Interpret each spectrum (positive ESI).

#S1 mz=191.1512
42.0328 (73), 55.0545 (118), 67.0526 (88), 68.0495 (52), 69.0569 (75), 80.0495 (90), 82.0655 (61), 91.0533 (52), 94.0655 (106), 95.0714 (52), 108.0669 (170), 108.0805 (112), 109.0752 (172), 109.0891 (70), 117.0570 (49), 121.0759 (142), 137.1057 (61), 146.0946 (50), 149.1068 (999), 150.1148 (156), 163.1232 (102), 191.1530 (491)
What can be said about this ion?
Likely formula C12H18N2 ([M+H]+, ion C12H19N2+). Confidence 0.82. Elutes at 175 s.
Assigned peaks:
- 191.1530 = C12H19N2+ precursor
- 163.1232 = C10H15N2+ (C2H4 lost)
- 150.1148 = C9H14N2+•
- 149.1068 = C9H13N2+ (C3H6 lost)
- 121.0759 = C7H9N2+ (C5H10 lost)
- 109.0752 = C6H9N2+ (C6H10 lost)
- 108.0805 = C7H10N+ (C5H9N lost)
- 94.0655 = C6H8N+ (C6H11N lost)
- 91.0533 = C7H7+
- 82.0655 = C5H8N+
- 80.0495 = C5H6N+
- 68.0495 = C4H6N+
- 55.0545 = C4H7+
- 42.0328 = C2H4N+

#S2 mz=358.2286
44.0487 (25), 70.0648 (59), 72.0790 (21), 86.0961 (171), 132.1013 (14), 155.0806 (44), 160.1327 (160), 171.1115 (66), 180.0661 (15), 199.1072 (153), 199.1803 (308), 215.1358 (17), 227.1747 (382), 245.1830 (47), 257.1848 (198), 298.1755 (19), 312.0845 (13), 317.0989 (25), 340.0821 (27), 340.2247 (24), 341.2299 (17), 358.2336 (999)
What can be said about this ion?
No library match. No formula scored well. By mass alone: 86.0961 C5H12N+, 70.0648 C4H8N+, 44.0487 C2H6N+. Elutes at 192 s.

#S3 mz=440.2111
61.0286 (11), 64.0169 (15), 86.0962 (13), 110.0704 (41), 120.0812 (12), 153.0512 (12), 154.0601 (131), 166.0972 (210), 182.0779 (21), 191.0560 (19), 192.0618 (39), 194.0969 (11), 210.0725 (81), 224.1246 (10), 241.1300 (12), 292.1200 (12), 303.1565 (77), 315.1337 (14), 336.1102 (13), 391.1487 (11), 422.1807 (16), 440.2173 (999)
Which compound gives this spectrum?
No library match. No formula scored well. By mass alone: 120.0812 C8H10N+, 110.0704 C5H8N3+, 86.0962 C5H12N+, 61.0286 C2H5O2+. Elutes at 176 s.

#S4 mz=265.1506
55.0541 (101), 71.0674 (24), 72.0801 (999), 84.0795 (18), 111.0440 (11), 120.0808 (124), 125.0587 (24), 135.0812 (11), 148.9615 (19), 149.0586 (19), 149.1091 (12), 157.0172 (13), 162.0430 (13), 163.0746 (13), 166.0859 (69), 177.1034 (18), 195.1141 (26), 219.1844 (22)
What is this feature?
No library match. No formula scored well. By mass alone: 72.0801 C4H10N+, 55.0541 C4H7+. Elutes at 182 s.

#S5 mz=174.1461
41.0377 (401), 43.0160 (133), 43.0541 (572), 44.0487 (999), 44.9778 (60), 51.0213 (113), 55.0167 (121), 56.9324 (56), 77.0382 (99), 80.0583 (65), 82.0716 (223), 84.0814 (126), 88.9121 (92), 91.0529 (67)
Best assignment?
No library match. No formula scored well. By mass alone: 44.0487 C2H6N+, 41.0377 C3H5+. Elutes at 175 s.

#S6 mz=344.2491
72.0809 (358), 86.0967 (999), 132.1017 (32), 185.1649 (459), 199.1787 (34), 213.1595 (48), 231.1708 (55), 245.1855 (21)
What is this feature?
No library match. No formula scored well. By mass alone: 86.0967 C5H12N+, 72.0809 C4H10N+. Elutes at 179 s.

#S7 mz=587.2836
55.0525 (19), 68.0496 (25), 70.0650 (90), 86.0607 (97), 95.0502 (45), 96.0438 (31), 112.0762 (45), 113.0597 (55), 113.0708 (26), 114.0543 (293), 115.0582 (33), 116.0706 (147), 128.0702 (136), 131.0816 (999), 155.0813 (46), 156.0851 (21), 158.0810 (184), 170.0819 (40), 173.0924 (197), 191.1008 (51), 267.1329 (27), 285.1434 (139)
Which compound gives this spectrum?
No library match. No formula scored well. By mass alone: 116.0706 C5H10NO2+, 114.0543 C5H8NO2+, 86.0607 C4H8NO+, 70.0650 C4H8N+. Elutes at 178 s.

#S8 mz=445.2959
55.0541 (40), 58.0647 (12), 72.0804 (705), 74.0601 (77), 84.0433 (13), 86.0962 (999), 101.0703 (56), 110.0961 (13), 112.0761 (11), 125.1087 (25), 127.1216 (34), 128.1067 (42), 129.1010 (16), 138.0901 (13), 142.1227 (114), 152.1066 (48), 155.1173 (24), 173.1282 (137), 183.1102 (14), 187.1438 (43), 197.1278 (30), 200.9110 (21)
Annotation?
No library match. No formula scored well. By mass alone: 101.0703 C4H9N2O+, 86.0962 C5H12N+, 74.0601 C3H8NO+, 72.0804 C4H10N+. Elutes at 189 s.

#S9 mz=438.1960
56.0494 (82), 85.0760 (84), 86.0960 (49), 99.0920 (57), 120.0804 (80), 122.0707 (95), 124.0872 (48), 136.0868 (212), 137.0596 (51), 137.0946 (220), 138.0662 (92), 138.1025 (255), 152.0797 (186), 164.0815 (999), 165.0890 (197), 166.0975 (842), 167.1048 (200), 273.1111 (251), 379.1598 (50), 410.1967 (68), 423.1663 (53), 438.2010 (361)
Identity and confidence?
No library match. No formula scored well. By mass alone: 122.0707 C6H8N3+, 120.0804 C8H10N+, 99.0920 C5H11N2+, 85.0760 C4H9N2+, 56.0494 C3H6N+. Elutes at 187 s.

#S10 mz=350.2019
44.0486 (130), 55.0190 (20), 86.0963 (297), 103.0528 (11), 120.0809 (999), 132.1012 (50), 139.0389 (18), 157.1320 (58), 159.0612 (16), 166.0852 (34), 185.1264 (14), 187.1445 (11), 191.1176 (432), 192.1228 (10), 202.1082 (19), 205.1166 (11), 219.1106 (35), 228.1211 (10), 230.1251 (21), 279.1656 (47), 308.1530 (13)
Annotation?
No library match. No formula scored well. By mass alone: 120.0809 C8H10N+, 86.0963 C5H12N+, 44.0486 C2H6N+. Elutes at 189 s.

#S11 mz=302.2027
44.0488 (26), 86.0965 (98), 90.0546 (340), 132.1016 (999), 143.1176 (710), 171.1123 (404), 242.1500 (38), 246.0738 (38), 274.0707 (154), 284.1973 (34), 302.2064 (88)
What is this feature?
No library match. No formula scored well. By mass alone: 90.0546 C3H8NO2+, 86.0965 C5H12N+. Elutes at 193 s.

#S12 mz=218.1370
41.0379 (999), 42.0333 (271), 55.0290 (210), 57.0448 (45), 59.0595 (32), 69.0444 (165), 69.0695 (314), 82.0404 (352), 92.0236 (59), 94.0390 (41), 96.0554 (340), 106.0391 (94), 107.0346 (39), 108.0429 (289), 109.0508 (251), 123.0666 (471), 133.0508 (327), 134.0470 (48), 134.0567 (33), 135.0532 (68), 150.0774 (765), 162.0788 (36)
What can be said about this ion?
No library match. No formula scored well. By mass alone: 69.0695 C5H9+, 69.0444 C3H5N2+, 55.0290 C2H3N2+, 42.0333 C2H4N+, 41.0379 C3H5+. Elutes at 178 s.

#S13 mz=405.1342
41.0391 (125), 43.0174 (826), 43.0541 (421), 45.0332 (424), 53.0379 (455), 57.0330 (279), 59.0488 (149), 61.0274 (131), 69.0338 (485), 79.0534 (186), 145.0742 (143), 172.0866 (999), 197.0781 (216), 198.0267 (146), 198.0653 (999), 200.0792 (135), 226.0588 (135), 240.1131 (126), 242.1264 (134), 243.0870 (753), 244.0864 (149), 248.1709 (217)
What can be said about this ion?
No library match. No formula scored well. By mass alone: 79.0534 C6H7+, 69.0338 C4H5O+, 61.0274 C2H5O2+, 59.0488 C3H7O+, 57.0330 C3H5O+, 53.0379 C4H5+, 45.0332 C2H5O+, 43.0541 C3H7+, 43.0174 C2H3O+, 41.0391 C3H5+. Elutes at 182 s.

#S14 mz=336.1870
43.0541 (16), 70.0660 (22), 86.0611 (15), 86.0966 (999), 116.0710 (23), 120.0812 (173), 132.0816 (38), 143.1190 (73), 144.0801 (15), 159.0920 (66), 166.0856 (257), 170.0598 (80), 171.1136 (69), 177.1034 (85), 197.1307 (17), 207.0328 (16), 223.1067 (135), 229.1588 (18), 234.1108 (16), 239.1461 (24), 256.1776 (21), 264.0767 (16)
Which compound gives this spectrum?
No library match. No formula scored well. By mass alone: 120.0812 C8H10N+, 86.0966 C5H12N+. Elutes at 183 s.

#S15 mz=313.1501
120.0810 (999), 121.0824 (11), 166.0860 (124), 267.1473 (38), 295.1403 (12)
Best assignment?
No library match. Tentative formulas, best first: C11H26N2O6P+ 0.45; C13H21N4O5+ 0.22. By mass alone: 120.0810 C8H10N+. Elutes at 191 s.

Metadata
Sample origin: Penicillium atrosanguineum
MS platform: 6545 Q-TOF LC/MS
Preparation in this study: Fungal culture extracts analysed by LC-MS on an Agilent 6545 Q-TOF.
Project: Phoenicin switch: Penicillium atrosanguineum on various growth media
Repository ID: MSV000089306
